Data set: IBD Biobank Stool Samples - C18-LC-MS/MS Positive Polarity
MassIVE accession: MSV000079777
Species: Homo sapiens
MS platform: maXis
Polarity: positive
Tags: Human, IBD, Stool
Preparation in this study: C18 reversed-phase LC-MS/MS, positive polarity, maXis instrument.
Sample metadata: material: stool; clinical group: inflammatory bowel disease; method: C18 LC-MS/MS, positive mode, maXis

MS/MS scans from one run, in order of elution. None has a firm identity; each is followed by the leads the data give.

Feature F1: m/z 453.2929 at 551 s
(136.0768, 11) (144.0771, 11) [C8H11NNa+] (216.0672, 17)
(282.2740, 23) (313.2714, 100) [C19H37O3+] (314.2756, 32)
(339.2250, 13) (366.2622, 33) (369.1396, 11)
(453.2920, 68) [precursor]
Identity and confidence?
[M+Na]+ of C22H42N2O6; a weak lead is N-3-hydroxy-13-methyl-hexadecanoyl glycyl-serine, CC(C)CCCCCCCCCCCC(O)CC(=O)NCC(=O)NC(CO)C(=O)O or something close to it. Another ion of the same compound would help confirm this. Estimated probability 0.54.

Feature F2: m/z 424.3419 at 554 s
(107.0852, 7) [C8H11+] (121.0990, 4) (133.1003, 5) [C10H13+]
(144.1017, 21) (161.1326, 8) [C12H17+] (163.1483, 5) [C12H19+]
(175.1488, 6) (179.1369, 5) (263.2347, 5) [C18H31O+]
(424.3419, 100) [precursor]
Best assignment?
Best ion formula, uncertain: C25H46NO4+. Estimated probability 0.60.

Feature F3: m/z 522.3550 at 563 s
(104.1081, 15) (124.9979, 11) (166.0654, 5) [C12H8N+]
(184.0726, 100) [C5H15NO4P+] (185.0734, 7) (248.9123, 3)
(339.2881, 9) [C21H39O3+] (445.2930, 4) (504.3467, 4)
(522.3505, 11) [precursor]
Annotation?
Composition C26H53NO7P+; not identified further. This scan alone may not settle the call. Estimated probability 0.97.
